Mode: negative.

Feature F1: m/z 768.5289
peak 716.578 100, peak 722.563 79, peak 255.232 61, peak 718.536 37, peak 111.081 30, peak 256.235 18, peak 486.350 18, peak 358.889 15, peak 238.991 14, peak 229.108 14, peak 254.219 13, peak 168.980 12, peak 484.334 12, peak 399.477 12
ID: Formula: undetermined. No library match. The spectrum may be mixed. Elutes at 7.4 min. Energy setting: 35.

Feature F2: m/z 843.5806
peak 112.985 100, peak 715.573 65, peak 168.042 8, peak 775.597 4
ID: Best ion formula, uncertain: C43H85N2NaO10P-. This ion alone may not settle the call. Confidence 0.86. Elutes at 7.4 min. Energy setting: 35.
Peaks: 112.985 C2H2NaO4-

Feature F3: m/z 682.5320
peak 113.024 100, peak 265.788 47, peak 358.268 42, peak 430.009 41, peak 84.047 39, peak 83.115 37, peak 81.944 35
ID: Reads as inorganic or metal-containing ion. A better scan would help confirm this. Confidence 0.78. Elutes at 7.5 min. Energy setting: 35.

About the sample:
Acquired on: Obitrap ID-X Tribrid
This injection: method: HILIC, negative ESI, metabolomics; run type: pooled QC; material: Bone
Data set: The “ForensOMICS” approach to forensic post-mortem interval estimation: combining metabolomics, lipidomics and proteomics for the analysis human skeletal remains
